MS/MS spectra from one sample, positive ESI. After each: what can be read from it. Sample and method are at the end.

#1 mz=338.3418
	338.342;100% "C22H44NO+ (precursor)"
	321.314;20% "C22H41O+"
	304.307;3%
	303.304;14% "C22H39+"
	268.262;3% "C17H34NO+"
	226.216;3% "C14H28NO+"
	111.117;3% "C8H15+"
	109.100;3% "C8H13+"
	97.101;5% "C7H13+"
	95.086;3% "C7H11+"
	83.085;8% "C6H11+"
	81.069;4% "C6H9+"
	71.086;3% "C5H11+"
	57.070;5% "C4H9+"
Interpretation: Tentatively the lipid FA 22:1 amide (C22H43NO, [M+H]+). RT 6.0 min.

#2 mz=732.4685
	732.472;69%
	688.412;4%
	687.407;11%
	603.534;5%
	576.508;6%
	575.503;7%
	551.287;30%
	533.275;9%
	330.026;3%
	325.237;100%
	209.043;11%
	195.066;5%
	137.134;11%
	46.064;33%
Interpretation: Neutral losses: C2H7N to 687.407. Fragments with one fitting formula: 46.064 C2H8N+. No confident formula. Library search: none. RT 6.1 min.

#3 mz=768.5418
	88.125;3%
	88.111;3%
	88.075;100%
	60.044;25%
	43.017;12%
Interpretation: Fragments with one fitting formula: 88.075 C4H10NO+, 60.044 C2H6NO+, 43.017 C2H3O+. No confident formula. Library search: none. RT 7.1 min.

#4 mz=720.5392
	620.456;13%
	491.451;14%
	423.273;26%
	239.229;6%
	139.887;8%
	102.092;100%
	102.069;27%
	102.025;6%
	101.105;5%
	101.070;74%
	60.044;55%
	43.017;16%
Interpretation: Fragments with one fitting formula: 101.070 C4H9N2O+, 60.044 C2H6NO+. No confident formula. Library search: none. RT 7.0 min.

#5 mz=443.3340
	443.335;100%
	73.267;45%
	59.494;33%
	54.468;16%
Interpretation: Best ion formula, uncertain: C23H48NaO6+. This scan alone may not settle the call. RT 6.8 min.

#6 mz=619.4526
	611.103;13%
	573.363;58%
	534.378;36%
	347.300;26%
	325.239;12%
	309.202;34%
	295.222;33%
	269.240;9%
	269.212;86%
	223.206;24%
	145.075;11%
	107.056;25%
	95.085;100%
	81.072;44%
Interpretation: Best ion formula, uncertain: C35H64NaO7+. This scan alone may not settle the call. RT 6.9 min.

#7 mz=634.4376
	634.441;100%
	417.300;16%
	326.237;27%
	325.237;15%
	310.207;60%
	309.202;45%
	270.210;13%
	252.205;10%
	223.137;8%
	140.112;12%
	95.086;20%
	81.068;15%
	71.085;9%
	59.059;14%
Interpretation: Fragments with one fitting formula: 71.085 C5H11+, 59.059 C2H7N2+. No confident formula. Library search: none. RT 6.5 min.

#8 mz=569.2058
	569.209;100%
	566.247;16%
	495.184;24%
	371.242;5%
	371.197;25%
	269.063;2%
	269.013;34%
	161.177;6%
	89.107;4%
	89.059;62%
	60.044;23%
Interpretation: Fragments with one fitting formula: 89.107 C4H13N2+, 89.059 C4H9O2+, 60.044 C2H6NO+. Commonly read as 89.059 (polyethylene glycol unit), though other structures fit. No confident formula. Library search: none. RT 6.1 min.

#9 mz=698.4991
	698.497;20% "C42H68NO7+ (precursor)"
	689.593;5%
	682.473;8%
	681.993;4%
	681.472;100% "C42H65O7+"
	187.224;8%
	186.221;11% "C12H28N+"
	119.085;23% "C9H11+"
	102.092;3%
Interpretation: Best ion formula, uncertain: C42H68NO7+. This scan alone may not settle the call. RT 7.1 min.
Possible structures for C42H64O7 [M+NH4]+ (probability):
- CCCCCCCCCCCCCCCCCC(=O)OCC(O)C1OC(c2ccc(C)c(C)c2)OC2COC(c3ccc(C)c(C)c3)OC21: 0.21
- none of these: 0.79

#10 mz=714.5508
	714.553;9% "C40H76NO9+ (precursor)"
	697.543;4%
	696.542;100% "C40H74NO8+"
	552.498;5% "C34H66NO4+"
	534.490;41% "C34H64NO3+"
	518.491;3%
	516.481;6%
	457.174;4%
	309.135;5%
	280.262;4% "C18H34NO+"
Interpretation: Tentatively the lipid HexCer 34:2;O3 (C40H75NO9, [M+H]+). RT 6.2 min.

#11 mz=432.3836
	432.385;100% "C28H50NO2+ (precursor)"
	138.152;1%
	138.091;19% "C8H12NO+"
	121.064;15% "C8H9O+"
	57.070;1%
Interpretation: [M+H]+ of C28H49NO2; probably N-[2-(4-hydroxyphenyl)ethyl]icosanamide, CCCCCCCCCCCCCCCCCCCC(=O)NCCc1ccc(O)cc1 or a near isomer. Class: Phenols. RT 6.1 min.
Possible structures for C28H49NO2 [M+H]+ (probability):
- N-[2-(4-hydroxyphenyl)ethyl]icosanamide, CCCCCCCCCCCCCCCCCCCC(=O)NCCc1ccc(O)cc1: 0.22
- N-[2-(2-hydroxyphenyl)ethyl]icosanamide, CCCCCCCCCCCCCCCCCCCC(=O)NCCc1ccccc1O: 0.20
- none of these: 0.58

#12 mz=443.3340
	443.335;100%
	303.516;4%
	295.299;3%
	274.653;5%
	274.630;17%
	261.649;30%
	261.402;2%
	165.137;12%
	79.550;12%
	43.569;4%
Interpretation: Best ion formula, uncertain: C23H48NaO6+. This scan alone may not settle the call. RT 6.9 min.

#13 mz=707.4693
	707.471;100% "C38H68NaO10+ (precursor)"
	384.241;3%
	383.241;68%
	325.238;18% "C19H33O4+"
	269.210;4% "C16H29O3+"
	223.205;3%
Interpretation: Best ion formula, uncertain: C38H68NaO10+. Another ion of the same compound would help confirm this. RT 6.2 min.

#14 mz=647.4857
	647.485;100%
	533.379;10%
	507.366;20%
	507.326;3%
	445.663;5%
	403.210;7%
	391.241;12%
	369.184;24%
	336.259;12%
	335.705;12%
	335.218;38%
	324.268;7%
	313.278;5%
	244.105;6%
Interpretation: Best ion formula, uncertain: C37H68NaO7+. This scan alone may not settle the call. RT 6.6 min.

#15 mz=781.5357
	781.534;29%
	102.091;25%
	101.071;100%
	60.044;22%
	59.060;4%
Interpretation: Fragments with one fitting formula: 102.091 C5H12NO+, 101.071 C4H9N2O+, 60.044 C2H6NO+. No confident formula. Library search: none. RT 7.1 min.

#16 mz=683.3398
	572.259;45%
	518.843;14%
	513.244;27% "C27H38NaO8+"
	487.159;18%
	359.112;35% "C19H19O7+"
	335.222;18% "C20H31O4+"
	325.234;17% "C17H34NaO4+"
	248.029;100% "C10H9NaO6+•"
	233.189;16% "C16H25O+"
	205.196;15%
	124.084;16%
	111.080;16% "C7H11O+"
	99.079;15% "C6H11O+"
	81.068;28%
Interpretation: Best ion formula, uncertain: C36H52NaO11+. RT 6.1 min.

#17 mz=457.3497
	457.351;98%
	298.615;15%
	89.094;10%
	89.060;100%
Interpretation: Best ion formula, uncertain: C24H50NaO6+. This scan alone may not settle the call. RT 6.8 min.
Possible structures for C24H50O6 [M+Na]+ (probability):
- CCCCCCCCCCCCCCOCCOCCOCCOCCOCCO: 0.16
- none of these: 0.84

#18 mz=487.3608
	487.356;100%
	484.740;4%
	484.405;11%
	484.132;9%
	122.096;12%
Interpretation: Best ion formula, uncertain: C25H52NaO7+. This scan alone may not settle the call. RT 6.9 min.

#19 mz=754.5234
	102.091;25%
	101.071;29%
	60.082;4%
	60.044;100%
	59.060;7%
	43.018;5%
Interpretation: Fragments with one fitting formula: 101.071 C4H9N2O+, 60.044 C2H6NO+, 59.060 C2H7N2+, 43.018 C2H3O+. No confident formula. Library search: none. RT 6.7 min.

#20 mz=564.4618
	564.460;6% "C32H63NNaO5+ (precursor)"
	505.425;7% "C32H57O4+"
	463.374;8%
	102.127;18% "C6H16N+"
	102.091;100% "C5H12NO+"
	88.075;15% "C4H10NO+"
	60.044;56% "C2H6NO+"
Interpretation: Best ion formula, uncertain: C32H63NNaO5+. Another ion of the same compound would help confirm this. RT 6.3 min.

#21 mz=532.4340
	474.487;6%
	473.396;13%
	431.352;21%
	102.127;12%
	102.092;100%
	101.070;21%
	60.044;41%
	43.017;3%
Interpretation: Fragments with one fitting formula: 102.127 C6H16N+, 102.092 C5H12NO+, 101.070 C4H9N2O+, 60.044 C2H6NO+. No confident formula. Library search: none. RT 7.0 min.

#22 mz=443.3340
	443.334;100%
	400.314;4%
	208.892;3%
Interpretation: Best ion formula, uncertain: C23H48NaO6+. This scan alone may not settle the call. RT 6.4 min.

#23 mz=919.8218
	461.420;8%
	460.416;100% "C30H54NO2+"
	138.091;48% "C8H12NO+"
	121.065;24% "C8H9O+"
	57.069;6% "C4H9+"
Interpretation: Best ion formula, uncertain: C60H107N2O4+. Class: Phenols. RT 6.6 min.

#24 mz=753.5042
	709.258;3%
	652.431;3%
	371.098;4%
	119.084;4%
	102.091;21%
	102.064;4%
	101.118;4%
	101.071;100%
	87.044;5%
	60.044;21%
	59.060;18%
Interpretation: Fragments with one fitting formula: 102.091 C5H12NO+, 101.071 C4H9N2O+, 87.044 C4H7O2+, 60.044 C2H6NO+, 59.060 C2H7N2+. No confident formula. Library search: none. RT 6.7 min.

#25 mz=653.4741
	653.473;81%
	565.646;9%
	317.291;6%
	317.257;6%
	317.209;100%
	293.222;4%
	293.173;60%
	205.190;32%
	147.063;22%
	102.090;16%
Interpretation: Best ion formula, uncertain: C39H66NaO6+. RT 6.8 min.

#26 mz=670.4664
	670.469;7% "C40H64NO7+ (precursor)"
	654.444;15%
	653.545;4%
	653.441;100% "C40H61O7+"
	519.370;10%
	386.299;6%
	135.081;6% "C9H11O+"
	129.056;5%
	119.085;30% "C9H11+"
Interpretation: C40H64NO7+; most likely C40H60O7 as [M+NH4]+. No structure assigned. RT 6.7 min.
Possible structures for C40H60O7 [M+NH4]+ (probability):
- CCCCCCCCCCCCCCCCCC(=O)OCC(O)C1OC(c2ccc(C)cc2)OC2COC(c3ccc(C)cc3)OC21: 0.30
- CCCCCCCCCCCCCCCCCC(=O)OCC(O)C1OC(c2ccc(C)c(C)c2)OC2COC(c3ccccc3)OC21 (in silico): 0.03
- CCCCCCCCCCCCCCCC(=O)OCC(O)C1OC(c2ccc(CC)cc2)OC2COC(c3ccc(CC)cc3)OC21 (in silico): 0.03
- none of these: 0.64

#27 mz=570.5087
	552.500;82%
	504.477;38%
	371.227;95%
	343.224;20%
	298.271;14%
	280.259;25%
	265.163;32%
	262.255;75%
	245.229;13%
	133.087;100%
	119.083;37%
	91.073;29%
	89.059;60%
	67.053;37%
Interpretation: Best ion formula, uncertain: C34H68NO5+. RT 6.7 min.

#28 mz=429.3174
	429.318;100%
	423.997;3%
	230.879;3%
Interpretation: Best ion formula, uncertain: C22H46NaO6+. This scan alone may not settle the call. RT 6.6 min.

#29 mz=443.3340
	443.335;100% "C23H48NaO6+ (precursor)"
	371.909;4%
	323.993;3%
	261.129;30% "C10H22NaO6+"
Interpretation: Best ion formula, uncertain: C23H48NaO6+. Class: Organooxygen compounds. RT 7.0 min.
Possible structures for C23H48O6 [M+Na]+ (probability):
- 2-[2-[2-[2-(2-tridecoxyethoxy)ethoxy]ethoxy]ethoxy]ethanol, CCCCCCCCCCCCCOCCOCCOCCOCCOCCO: 0.27
- CC(C)CCCCCCCCCCOCCOCCOCCOCCOCCO: 0.05
- CCCCCCCCCC(CCC)OCCOCCOCCOCCOCCO: 0.03
- none of these: 0.65

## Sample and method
Sample origin: Thapsia garganica
Preparation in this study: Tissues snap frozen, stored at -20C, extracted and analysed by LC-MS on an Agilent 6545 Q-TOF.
Project: Thapsia Chemical Defense
